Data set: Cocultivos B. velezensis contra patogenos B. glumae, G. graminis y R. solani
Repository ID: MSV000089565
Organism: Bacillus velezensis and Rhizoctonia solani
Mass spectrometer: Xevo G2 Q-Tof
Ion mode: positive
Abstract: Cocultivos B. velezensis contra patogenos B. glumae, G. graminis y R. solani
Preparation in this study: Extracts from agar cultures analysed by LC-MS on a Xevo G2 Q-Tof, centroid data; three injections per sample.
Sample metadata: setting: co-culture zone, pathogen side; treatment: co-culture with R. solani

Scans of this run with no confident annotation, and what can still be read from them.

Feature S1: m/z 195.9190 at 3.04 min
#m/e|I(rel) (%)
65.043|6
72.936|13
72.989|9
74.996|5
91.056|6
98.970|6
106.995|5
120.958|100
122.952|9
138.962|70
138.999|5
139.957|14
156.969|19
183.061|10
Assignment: Reads as inorganic or metal-containing ion. A better scan would help confirm this.

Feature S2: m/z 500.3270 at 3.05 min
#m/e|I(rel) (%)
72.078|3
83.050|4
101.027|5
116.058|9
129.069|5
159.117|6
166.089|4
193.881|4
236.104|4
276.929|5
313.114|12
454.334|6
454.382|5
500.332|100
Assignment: No confident match or formula.

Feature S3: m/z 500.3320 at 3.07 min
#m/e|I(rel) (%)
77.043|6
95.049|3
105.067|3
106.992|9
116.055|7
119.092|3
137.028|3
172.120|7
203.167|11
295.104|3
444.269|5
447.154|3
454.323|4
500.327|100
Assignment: Mass differences fit C4H8 to 444.269. Fragments with one fitting formula: 172.120 C6H14N5O+.

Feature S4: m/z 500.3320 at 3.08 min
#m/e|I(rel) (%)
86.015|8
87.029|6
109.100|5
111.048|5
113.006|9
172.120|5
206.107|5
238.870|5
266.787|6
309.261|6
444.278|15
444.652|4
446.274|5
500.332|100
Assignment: Fragments with one fitting formula: 172.120 C6H14N5O+.

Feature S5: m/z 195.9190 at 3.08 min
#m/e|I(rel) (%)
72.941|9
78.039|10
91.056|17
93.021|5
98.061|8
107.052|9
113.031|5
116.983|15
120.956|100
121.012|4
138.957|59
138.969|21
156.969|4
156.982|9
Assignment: Reads as inorganic or metal-containing ion.

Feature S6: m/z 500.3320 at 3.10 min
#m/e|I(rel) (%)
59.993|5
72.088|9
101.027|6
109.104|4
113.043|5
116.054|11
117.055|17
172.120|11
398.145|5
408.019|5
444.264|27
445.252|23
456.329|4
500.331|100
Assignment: Fragments with one fitting formula: 172.120 C6H14N5O+, 117.055 C5H9O3+.

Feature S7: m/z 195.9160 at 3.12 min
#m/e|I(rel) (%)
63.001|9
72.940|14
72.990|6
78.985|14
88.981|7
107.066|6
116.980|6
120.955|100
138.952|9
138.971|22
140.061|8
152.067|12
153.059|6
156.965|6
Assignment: Reads as inorganic or metal-containing ion.

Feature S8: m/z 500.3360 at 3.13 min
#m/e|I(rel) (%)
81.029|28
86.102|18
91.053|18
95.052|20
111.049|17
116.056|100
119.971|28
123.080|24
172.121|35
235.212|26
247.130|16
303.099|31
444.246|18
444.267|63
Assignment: No confident match or formula.
